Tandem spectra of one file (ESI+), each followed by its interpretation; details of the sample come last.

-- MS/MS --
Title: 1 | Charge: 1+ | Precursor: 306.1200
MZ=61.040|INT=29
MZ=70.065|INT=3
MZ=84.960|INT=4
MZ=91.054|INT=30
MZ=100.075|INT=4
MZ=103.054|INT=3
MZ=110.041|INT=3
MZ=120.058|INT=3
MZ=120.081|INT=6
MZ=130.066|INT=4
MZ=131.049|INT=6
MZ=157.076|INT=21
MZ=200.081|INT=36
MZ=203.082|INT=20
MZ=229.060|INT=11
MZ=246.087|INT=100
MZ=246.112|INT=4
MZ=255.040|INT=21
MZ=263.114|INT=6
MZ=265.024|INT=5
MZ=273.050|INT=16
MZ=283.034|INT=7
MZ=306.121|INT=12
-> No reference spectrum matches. No confident formula. Fragments with one fitting formula: 157.076 C10H9N2+, 120.081 C8H10N+, 91.054 C7H7+. Commonly read as 91.054 (benzyl or tropylium), though other structures fit. RT 56 s.

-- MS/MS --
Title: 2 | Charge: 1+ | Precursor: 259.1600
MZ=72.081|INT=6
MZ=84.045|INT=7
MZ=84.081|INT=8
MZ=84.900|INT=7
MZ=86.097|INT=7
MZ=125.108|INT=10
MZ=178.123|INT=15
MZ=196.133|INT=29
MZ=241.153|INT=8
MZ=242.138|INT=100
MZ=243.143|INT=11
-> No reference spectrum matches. No confident formula. Fragments with one fitting formula: 86.097 C5H12N+, 84.081 C5H10N+, 84.045 C4H6NO+, 72.081 C4H10N+. RT 62 s.

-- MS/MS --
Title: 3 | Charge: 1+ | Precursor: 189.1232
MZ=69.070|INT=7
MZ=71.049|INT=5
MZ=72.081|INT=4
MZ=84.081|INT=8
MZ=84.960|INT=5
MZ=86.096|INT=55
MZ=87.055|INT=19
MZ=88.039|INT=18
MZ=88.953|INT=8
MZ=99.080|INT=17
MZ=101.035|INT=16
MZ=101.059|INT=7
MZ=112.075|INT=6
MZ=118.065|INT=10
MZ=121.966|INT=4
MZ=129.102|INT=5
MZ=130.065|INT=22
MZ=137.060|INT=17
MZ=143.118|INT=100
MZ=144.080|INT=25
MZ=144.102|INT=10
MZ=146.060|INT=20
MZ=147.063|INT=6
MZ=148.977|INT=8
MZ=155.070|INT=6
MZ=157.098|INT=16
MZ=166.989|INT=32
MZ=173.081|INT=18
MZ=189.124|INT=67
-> Ion C8H17N2O3+, likely [M+H]+ of C8H16N2O3; structure open. Class: Carboxylic acids and derivatives. RT 63 s.

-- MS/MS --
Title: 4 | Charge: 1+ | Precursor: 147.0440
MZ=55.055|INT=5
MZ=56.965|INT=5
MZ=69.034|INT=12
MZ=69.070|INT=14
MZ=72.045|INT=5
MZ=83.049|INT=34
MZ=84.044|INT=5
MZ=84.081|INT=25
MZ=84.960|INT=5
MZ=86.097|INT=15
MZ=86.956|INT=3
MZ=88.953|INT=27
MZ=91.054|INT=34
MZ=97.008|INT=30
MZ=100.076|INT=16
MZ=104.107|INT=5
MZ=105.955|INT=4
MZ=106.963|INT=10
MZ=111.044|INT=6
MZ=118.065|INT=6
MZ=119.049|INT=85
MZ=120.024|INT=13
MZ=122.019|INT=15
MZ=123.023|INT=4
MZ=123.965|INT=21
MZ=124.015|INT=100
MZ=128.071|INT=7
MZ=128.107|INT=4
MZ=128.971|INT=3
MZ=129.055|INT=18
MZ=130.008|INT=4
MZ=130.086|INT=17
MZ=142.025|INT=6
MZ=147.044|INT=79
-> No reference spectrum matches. No confident formula. Neutral losses: CO to 119.049. Fragments with one fitting formula: 100.076 C5H10NO+, 91.054 C7H7+, 84.081 C5H10N+, 83.049 C5H7O+, 69.070 C5H9+. Commonly read as 91.054 (benzyl or tropylium), 84.081 (lysine or pipecolate immonium), though other structures fit. RT 73 s.

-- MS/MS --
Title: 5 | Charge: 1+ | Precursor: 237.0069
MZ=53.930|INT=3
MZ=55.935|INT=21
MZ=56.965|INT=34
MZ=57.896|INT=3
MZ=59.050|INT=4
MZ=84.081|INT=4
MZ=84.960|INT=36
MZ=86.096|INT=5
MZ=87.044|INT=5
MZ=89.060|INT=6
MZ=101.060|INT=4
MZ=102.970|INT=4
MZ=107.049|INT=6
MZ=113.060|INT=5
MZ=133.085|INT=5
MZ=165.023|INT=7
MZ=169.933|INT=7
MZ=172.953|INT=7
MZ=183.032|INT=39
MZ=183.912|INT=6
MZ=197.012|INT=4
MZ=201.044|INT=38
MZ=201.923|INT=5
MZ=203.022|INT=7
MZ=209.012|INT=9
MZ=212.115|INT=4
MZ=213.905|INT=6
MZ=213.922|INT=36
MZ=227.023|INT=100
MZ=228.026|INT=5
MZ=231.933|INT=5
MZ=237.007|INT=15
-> Likely calcium adduct ion: CaC9H9O5+. RT 79 s.

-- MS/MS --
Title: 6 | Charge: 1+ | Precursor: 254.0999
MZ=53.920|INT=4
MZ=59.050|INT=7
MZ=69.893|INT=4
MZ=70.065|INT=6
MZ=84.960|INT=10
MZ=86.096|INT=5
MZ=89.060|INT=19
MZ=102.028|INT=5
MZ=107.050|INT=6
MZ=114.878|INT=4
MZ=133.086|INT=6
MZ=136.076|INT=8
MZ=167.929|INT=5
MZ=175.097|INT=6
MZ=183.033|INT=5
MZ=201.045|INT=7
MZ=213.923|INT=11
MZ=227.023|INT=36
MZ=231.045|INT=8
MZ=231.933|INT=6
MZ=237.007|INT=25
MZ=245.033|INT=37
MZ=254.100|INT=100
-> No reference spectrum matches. No confident formula. Fragments with one fitting formula: 133.086 C6H13O3+, 89.060 C4H9O2+, 86.096 C5H12N+, 70.065 C4H8N+, 59.050 C3H7O+. Commonly read as 133.086 (polyethylene glycol unit), 89.060 (polyethylene glycol unit), 70.065 (proline immonium), though other structures fit. RT 79 s.

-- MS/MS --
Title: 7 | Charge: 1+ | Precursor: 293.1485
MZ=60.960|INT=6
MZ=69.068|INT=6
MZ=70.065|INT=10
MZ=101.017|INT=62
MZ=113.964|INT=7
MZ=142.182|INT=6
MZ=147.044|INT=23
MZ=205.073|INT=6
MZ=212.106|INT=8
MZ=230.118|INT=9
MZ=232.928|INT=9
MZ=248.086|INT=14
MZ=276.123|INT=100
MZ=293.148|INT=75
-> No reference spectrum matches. No confident formula. Neutral losses: NH3 to 276.123. Fragments with one fitting formula: 70.065 C4H8N+. RT 86 s.

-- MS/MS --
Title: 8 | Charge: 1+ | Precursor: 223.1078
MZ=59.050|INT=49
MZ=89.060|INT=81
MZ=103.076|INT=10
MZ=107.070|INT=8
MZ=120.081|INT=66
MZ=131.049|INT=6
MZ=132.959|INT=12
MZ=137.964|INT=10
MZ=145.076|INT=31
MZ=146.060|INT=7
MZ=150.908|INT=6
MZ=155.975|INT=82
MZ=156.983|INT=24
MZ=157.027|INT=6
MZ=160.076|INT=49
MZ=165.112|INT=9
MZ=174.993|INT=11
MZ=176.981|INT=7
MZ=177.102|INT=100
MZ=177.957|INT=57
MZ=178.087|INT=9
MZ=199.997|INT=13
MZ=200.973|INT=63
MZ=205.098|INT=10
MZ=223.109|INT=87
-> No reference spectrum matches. No confident formula. Neutral losses: CH2O2 to 177.102. Fragments with one fitting formula: 145.076 C9H9N2+, 120.081 C8H10N+, 103.076 C5H11O2+, 89.060 C4H9O2+, 59.050 C3H7O+. Commonly read as 120.081 (phenylalanine immonium), 89.060 (polyethylene glycol unit), though other structures fit. RT 93 s.

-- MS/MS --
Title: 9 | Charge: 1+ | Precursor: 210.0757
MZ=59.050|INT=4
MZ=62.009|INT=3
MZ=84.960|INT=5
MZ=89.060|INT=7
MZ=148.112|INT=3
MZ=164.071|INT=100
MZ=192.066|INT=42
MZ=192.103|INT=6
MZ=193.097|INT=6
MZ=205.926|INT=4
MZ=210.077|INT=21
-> Assigned ions: 192.066 C10H10NO3+, 164.071 C9H10NO2+, 89.060 C4H9O2+, 59.050 C3H7O+. Ion C10H12NO4+, likely [M+H]+ of C10H11NO4; structure open. RT 93 s.

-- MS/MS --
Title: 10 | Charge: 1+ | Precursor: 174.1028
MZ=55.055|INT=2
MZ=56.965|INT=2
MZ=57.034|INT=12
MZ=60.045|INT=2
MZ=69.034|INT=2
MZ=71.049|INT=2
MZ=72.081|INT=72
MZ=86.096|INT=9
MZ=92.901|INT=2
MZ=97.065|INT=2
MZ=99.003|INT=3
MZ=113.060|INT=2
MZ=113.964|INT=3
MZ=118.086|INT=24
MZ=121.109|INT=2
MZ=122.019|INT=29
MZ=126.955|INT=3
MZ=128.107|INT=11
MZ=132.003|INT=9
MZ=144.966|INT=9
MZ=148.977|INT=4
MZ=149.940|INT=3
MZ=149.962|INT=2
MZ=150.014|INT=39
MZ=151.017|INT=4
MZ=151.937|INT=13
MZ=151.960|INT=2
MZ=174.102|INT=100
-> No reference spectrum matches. No confident formula. Fragments with one fitting formula: 86.096 C5H12N+, 72.081 C4H10N+. RT 99 s.

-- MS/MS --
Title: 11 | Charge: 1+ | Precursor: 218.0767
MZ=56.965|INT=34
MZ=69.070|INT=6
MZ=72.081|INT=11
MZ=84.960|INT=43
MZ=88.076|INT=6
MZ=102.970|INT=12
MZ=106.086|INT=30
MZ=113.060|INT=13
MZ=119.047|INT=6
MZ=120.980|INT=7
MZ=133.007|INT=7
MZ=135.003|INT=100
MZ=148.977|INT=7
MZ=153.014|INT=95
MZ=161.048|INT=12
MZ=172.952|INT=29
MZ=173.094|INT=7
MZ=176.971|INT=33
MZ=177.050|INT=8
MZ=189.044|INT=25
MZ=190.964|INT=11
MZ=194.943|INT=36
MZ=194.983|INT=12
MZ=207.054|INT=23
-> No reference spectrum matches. No confident formula. Fragments with one fitting formula: 113.060 C6H9O2+, 88.076 C4H10NO+. RT 103 s.

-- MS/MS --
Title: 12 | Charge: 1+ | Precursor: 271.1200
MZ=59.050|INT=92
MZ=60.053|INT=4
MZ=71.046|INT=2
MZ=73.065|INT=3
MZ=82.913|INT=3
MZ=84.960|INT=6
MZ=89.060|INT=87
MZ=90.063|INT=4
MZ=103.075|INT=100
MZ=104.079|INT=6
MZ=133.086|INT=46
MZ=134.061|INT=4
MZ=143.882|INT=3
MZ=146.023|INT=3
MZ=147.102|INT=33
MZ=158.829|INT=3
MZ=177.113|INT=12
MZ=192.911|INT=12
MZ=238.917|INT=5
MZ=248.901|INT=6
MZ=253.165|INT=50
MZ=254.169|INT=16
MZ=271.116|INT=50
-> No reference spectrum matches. No confident formula. Fragments with one fitting formula: 147.102 C7H15O3+, 133.086 C6H13O3+, 103.075 C5H11O2+, 89.060 C4H9O2+, 59.050 C3H7O+. Commonly read as 133.086 (polyethylene glycol unit), 89.060 (polyethylene glycol unit), though other structures fit. RT 118 s.

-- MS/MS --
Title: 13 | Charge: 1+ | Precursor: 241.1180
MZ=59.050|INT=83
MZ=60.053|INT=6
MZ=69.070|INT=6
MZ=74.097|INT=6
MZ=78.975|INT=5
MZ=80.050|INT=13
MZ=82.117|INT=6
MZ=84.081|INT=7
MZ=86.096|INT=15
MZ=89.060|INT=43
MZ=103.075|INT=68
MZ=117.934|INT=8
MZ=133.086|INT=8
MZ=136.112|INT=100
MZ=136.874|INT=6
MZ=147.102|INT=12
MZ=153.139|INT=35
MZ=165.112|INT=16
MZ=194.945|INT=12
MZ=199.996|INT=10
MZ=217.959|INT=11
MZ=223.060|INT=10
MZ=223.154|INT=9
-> Fragment formulas: 136.112 C9H14N+, 103.075 C5H11O2+, 89.060 C4H9O2+, 59.050 C3H7O+. Ion formula probably C11H17N2O4+. RT 123 s.

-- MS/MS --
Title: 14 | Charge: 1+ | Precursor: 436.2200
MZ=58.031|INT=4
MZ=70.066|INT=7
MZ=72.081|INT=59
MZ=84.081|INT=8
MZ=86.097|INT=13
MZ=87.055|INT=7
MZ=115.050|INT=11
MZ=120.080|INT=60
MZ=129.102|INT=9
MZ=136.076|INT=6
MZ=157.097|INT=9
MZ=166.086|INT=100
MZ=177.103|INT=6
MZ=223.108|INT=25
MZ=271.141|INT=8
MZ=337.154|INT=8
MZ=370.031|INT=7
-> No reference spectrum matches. No confident formula. Fragments with one fitting formula: 166.086 C9H12NO2+, 120.080 C8H10N+, 115.050 C4H7N2O2+, 86.097 C5H12N+, 72.081 C4H10N+. Commonly read as 120.080 (phenylalanine immonium), though other structures fit. RT 124 s.

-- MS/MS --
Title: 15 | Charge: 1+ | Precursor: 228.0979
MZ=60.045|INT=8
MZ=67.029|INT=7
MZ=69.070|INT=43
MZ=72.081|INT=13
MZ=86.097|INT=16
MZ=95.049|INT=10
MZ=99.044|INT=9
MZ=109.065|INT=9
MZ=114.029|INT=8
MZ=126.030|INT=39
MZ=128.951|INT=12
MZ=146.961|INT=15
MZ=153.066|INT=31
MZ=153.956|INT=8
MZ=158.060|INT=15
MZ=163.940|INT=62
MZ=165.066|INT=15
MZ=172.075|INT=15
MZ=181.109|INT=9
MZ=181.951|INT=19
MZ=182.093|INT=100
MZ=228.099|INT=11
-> Ion formula probably C9H14N3O4+. Class: Carboxylic acids and derivatives. RT 129 s.

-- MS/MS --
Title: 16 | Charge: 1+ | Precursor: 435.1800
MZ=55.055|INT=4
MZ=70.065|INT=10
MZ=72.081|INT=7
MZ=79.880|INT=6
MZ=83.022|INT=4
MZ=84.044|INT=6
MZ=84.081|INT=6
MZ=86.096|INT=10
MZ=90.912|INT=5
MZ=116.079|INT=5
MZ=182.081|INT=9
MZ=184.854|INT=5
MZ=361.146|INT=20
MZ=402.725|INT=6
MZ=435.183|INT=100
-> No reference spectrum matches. No confident formula. Fragments with one fitting formula: 86.096 C5H12N+, 84.081 C5H10N+, 84.044 C4H6NO+, 72.081 C4H10N+, 70.065 C4H8N+. Commonly read as 86.096 (leucine or isoleucine immonium), 84.081 (lysine or pipecolate immonium), 84.044 (glutamate or glutamine fragment), though other structures fit. RT 130 s.

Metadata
Species: Homo sapiens
MS platform: Q Exactive
Material: saliva
Extract: 80% methanol
Time: 19:00 h
Study: SEED - Saliva Dataset
MassIVE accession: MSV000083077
